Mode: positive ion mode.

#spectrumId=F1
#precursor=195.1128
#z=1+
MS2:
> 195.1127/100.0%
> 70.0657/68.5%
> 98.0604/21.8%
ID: [M+H]+ of C10H14N2O2; a weak lead is O=C1C2CCCN2C(=O)C2CCCN12 or something close to it. Class: Carboxylic acids and derivatives. Estimated probability 0.62. Retention 0.9 min.
Structure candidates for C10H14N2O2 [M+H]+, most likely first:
  O=C1C2CCCN2C(=O)C2CCCN12 0.62
  C=CCC1NC(=O)C2CCCN2C1=O 0.04
  none of these 0.34
Annotated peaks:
  70.0657: C4H8N+
  98.0604: C5H8NO+
  195.1127: precursor

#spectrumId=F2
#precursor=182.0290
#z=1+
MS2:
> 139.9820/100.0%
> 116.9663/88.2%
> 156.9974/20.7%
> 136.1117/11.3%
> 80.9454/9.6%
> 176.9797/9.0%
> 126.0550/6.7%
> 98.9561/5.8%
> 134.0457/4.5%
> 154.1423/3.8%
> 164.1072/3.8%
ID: Likely inorganic or metal-containing ion. Estimated probability 0.80. Retention 0.9 min.

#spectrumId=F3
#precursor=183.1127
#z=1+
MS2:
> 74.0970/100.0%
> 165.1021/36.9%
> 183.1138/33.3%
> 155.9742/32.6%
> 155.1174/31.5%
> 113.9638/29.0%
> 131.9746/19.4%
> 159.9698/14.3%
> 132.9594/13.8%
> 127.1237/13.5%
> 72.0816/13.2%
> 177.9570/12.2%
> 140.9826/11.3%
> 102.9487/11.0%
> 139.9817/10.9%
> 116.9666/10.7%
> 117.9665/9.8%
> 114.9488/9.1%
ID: C9H15N2O2+; most likely C9H14N2O2 as [M+H]+. No structure assigned. Estimated probability 0.73. Retention 0.9 min.
Annotated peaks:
  72.0816: C4H10N+
  74.0970: C4H12N+
  127.1237: C7H15N2+
  155.1174: C8H15N2O+
  165.1021: C9H13N2O+
  183.1138: precursor

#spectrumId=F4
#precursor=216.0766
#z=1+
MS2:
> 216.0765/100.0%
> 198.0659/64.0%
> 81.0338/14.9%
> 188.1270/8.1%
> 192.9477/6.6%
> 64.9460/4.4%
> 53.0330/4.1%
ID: C11H10N3O2+; most likely C11H9N3O2 as [M+H]+. No structure assigned. Estimated probability 0.82. Retention 0.9 min.
Structure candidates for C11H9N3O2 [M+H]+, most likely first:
  Pirquinozol, O=c1[nH]c2ccccc2c2cc(CO)nn12 0.15
  O=C(Nc1ccccc1O)c1cccnn1 (in silico) 0.04
  N-(3-hydroxy-2-pyridinyl)pyridine-3-carboxamide, O=C(Nc1ncccc1O)c1cccnc1 0.03
  none of these 0.78
Annotated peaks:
  81.0338: C5H5O+
  198.0659: C11H8N3O+
  216.0765: precursor

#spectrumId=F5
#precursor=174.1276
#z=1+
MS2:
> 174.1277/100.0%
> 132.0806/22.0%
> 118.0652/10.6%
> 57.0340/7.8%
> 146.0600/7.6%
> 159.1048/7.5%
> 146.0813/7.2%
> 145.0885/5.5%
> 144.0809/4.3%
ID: Likely 2,2,4-Trimethyl-1,2-dihydroquinoline, CC1=CC(C)(C)Nc2ccccc21 (C12H15N, [M+H]+). Estimated probability 0.77. Retention 1.0 min.
Structure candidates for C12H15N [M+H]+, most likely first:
  2,2,4-Trimethyl-1,2-dihydroquinoline, CC1=CC(C)(C)Nc2ccccc21 0.77
  none of these 0.23
Annotated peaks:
  118.0652: C8H8N+
  132.0806: C9H10N+
  144.0809: C10H10N+
  145.0885: C10H11N+•
  159.1048: C11H13N+•
  174.1277: precursor

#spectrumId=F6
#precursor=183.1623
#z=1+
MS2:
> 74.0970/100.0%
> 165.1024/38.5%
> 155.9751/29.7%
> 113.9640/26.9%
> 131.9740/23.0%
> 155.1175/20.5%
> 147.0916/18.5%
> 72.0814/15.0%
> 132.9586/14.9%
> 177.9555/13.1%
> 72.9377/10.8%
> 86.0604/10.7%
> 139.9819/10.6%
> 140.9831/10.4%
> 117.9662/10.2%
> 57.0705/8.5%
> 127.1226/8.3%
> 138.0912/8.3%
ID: Small ions: 74.0970 C4H12N+, 72.0814 C4H10N+. Retention 1.0 min.

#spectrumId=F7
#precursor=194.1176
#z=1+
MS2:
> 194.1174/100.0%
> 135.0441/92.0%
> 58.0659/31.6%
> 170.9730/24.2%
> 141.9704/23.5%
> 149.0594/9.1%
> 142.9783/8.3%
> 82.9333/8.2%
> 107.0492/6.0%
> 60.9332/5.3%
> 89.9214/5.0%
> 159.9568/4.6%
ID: Composition C11H16NO2+; not identified further. A better scan would help confirm this. Estimated probability 0.98. Retention 1.0 min.
Annotated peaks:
  58.0659: C3H8N+
  107.0492: C7H7O+
  135.0441: C8H7O2+
  149.0594: C9H9O2+
  194.1174: precursor

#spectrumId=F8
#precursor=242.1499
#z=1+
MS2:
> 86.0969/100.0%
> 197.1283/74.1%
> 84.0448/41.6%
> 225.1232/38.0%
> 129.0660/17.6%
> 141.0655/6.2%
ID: [M+H]+ of C11H19N3O3; a weak lead is CC(C)CC1NC(=O)C(CCC(N)=O)NC1=O or something close to it. Class: Carboxylic acids and derivatives. Estimated probability 0.64. Retention 1.1 min.
Structure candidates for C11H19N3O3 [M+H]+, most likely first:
  CC(C)CC1NC(=O)C(CCC(N)=O)NC1=O 0.64
  3-(5-butan-2-yl-3,6-dioxopiperazin-2-yl)propanamide, CCC(C)C1NC(=O)C(CCC(N)=O)NC1=O (in silico) 0.03
  none of these 0.33
Annotated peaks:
  84.0448: C4H6NO+
  86.0969: C5H12N+
  129.0660: C5H9N2O2+
  141.0655: C6H9N2O2+
  197.1283: C10H17N2O2+
  225.1232: C11H17N2O3+

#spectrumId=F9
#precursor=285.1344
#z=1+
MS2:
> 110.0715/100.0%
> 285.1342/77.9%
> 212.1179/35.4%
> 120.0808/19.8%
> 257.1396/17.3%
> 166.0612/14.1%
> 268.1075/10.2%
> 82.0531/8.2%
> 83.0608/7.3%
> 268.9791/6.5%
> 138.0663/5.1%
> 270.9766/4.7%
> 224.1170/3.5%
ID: [M+H]+ of C15H16N4O2; probably CYCLO(-HIS-PHE), O=C1NC(Cc2cnc[nH]2)C(=O)NC1Cc1ccccc1 or a near isomer. Class: Carboxylic acids and derivatives. Estimated probability 0.71. Retention 1.1 min.
Structure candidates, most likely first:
  CYCLO(-HIS-PHE), O=C1NC(Cc2cnc[nH]2)C(=O)NC1Cc1ccccc1 as [M+H]+ 0.71
  Phe-his, NC(Cc1ccccc1)C(=O)NC(Cc1cnc[nH]1)C(=O)O as [M+H-H2O]+ 0.09
  none of these 0.20
Annotated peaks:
  83.0608: C4H7N2+
  110.0715: C5H8N3+
  120.0808: C8H10N+
  138.0663: C6H8N3O+
  166.0612: C7H8N3O2+
  212.1179: C13H14N3+
  257.1396: C14H17N4O+
  268.1075: C15H14N3O2+
  285.1342: precursor

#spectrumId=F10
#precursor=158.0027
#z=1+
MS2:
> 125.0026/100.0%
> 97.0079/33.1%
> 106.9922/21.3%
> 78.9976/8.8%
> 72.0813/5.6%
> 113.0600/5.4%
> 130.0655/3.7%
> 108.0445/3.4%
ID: Unassigned. Retention 1.2 min.

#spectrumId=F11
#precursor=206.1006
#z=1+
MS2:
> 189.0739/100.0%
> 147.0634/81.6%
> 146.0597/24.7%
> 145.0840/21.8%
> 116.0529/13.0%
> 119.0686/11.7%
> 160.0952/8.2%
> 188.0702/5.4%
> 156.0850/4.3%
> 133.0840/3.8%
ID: Composition C11H13N2O2+; not identified further. What was isolated is the M+1 isotope of that ion. Retention 1.2 min.

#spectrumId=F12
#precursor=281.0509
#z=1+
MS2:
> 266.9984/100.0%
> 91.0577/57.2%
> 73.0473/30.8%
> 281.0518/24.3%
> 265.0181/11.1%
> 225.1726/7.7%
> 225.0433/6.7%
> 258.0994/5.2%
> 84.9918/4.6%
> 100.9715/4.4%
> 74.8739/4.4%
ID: Likely siloxane background ion. Estimated probability 0.95. Retention 1.2 min.

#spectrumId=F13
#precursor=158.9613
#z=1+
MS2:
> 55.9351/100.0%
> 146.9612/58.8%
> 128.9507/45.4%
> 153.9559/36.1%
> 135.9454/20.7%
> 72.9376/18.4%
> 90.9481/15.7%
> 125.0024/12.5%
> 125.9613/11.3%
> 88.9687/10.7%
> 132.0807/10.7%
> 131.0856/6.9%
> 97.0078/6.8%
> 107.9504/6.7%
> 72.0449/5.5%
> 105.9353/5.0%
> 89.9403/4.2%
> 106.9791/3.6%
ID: Likely inorganic or metal-containing ion. Estimated probability 0.80. Retention 1.3 min.

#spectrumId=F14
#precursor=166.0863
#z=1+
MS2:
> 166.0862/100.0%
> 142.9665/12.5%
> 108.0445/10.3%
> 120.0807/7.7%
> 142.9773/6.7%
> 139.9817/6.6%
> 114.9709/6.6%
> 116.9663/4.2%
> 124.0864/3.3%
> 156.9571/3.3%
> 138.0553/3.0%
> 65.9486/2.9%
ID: Composition C9H12NO2+; not identified further. Retention 1.3 min.

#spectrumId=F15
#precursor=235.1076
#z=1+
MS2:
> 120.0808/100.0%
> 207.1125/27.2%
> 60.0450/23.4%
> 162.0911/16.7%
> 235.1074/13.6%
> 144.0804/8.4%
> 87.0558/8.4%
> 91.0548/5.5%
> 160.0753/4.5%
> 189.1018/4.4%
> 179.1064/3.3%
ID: [M+H]+ of C12H14N2O3; a weak lead is CYCLO(-PHE-SER), O=C1NC(Cc2ccccc2)C(=O)NC1CO or something close to it. Class: Carboxylic acids and derivatives. Estimated probability 0.62. Retention 1.3 min.
Structure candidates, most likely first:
  CYCLO(-PHE-SER), O=C1NC(Cc2ccccc2)C(=O)NC1CO as [M+H]+ 0.62
  Ser-phe, NC(CO)C(=O)NC(Cc1ccccc1)C(=O)O as [M+H-H2O]+ 0.06
  none of these 0.32
Annotated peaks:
  60.0450: C2H6NO+
  87.0558: C3H7N2O+
  91.0548: C7H7+
  120.0808: C8H10N+
  144.0804: C10H10N+
  160.0753: C10H10NO+
  162.0911: C10H12NO+
  189.1018: C11H13N2O+
  207.1125: C11H15N2O2+
  235.1074: precursor

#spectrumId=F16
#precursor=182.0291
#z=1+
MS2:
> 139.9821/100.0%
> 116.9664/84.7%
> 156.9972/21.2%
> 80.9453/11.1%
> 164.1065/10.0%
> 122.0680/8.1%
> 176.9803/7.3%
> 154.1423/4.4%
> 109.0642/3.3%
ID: Likely inorganic or metal-containing ion. Estimated probability 0.80. Retention 1.4 min.

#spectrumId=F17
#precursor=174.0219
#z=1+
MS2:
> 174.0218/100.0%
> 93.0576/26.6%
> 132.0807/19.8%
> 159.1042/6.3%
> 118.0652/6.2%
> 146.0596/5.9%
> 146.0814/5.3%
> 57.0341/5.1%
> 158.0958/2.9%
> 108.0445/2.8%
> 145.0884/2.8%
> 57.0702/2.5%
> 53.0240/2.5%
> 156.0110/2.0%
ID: Likely Sulfanilic acid, Nc1ccc(S(=O)(=O)O)cc1 (C6H7NO3S, [M+H]+). Retention 1.4 min.

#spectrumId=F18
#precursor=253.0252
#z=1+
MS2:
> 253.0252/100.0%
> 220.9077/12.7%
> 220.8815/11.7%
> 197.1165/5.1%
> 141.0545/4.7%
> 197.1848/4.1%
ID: Composition C8H10N2NaO4S+; not identified further. This ion alone may not settle the call. Retention 1.4 min.

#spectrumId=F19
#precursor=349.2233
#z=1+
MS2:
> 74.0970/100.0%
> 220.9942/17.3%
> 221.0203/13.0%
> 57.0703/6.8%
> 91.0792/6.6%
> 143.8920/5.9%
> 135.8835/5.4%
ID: Tentative formulas, best first: C18H29N4O3+, score 0.22. Small ions: 74.0970 C4H12N+, 57.0703 C4H9+. Retention 1.4 min.

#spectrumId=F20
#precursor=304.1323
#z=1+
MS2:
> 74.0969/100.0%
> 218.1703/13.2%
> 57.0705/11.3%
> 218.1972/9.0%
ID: C12H22N3O4S+; most likely C12H21N3O4S as [M+H]+. No structure assigned. A better scan would help confirm this. Estimated probability 0.71. Retention 1.5 min.
Structure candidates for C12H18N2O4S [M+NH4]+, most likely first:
  4-Hydroxytolbutamide, CCCCNC(=O)NS(=O)(=O)c1ccc(CO)cc1 0.19
  none of these 0.81
Annotated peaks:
  57.0705: C4H9+
  74.0969: C4H12N+

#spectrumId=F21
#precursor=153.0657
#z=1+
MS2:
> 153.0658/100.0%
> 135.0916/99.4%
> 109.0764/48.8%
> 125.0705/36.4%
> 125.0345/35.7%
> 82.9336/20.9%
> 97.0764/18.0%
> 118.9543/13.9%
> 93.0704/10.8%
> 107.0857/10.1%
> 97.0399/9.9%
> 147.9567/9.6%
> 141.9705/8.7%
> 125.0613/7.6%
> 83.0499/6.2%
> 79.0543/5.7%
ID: Composition C7H9N2O2+; not identified further. Retention 1.5 min.

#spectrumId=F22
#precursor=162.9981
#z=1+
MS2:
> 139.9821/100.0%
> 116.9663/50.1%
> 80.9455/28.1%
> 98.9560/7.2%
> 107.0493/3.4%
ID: Likely inorganic or metal-containing ion. Estimated probability 0.80. Retention 1.5 min.

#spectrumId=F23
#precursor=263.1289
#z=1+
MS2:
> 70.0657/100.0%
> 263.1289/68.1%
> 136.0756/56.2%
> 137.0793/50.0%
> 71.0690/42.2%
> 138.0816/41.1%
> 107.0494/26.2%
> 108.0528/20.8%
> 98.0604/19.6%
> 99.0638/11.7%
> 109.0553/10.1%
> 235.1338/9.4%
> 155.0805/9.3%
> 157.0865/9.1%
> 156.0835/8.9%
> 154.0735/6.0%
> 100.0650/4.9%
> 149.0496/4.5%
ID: Small ions: 157.0865 C8H13O3+, 107.0494 C7H7O+, 98.0604 C5H8NO+, 70.0657 C4H8N+. Retention 1.5 min.

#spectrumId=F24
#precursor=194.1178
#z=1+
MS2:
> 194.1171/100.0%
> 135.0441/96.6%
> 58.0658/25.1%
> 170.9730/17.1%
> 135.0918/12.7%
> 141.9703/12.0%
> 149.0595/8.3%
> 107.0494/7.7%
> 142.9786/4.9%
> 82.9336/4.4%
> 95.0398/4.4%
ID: Tentatively (4-carboxyphenyl)methyl-trimethylazanium, C[N+](C)(C)Cc1ccc(C(=O)O)cc1 (C11H16NO2, [M]+). Estimated probability 0.55. Retention 1.5 min.
Structure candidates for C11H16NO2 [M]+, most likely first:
  (4-carboxyphenyl)methyl-trimethylazanium, C[N+](C)(C)Cc1ccc(C(=O)O)cc1 0.55
  (3-carboxyphenyl)methyl-trimethylazanium, C[N+](C)(C)Cc1cccc(C(=O)O)c1 0.06
  none of these 0.39
Annotated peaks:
  58.0658: C3H8N+
  107.0494: C7H7O+
  135.0441: C8H7O2+
  149.0595: C9H9O2+
  194.1171: precursor

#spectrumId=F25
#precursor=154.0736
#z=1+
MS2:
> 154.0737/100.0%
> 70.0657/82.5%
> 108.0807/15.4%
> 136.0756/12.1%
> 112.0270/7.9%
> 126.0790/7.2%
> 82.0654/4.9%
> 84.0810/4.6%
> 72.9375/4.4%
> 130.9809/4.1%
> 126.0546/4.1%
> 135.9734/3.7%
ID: Small ions: 108.0807 C7H10N+, 84.0810 C5H10N+, 82.0654 C5H8N+. Retention 1.6 min.

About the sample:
Organism: Bacillus subtilis
Acquired on: Q Exactive HF
Preparation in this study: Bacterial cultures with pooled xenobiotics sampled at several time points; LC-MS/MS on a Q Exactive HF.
This injection: time: time point 6; method: Q Exactive HF
Title: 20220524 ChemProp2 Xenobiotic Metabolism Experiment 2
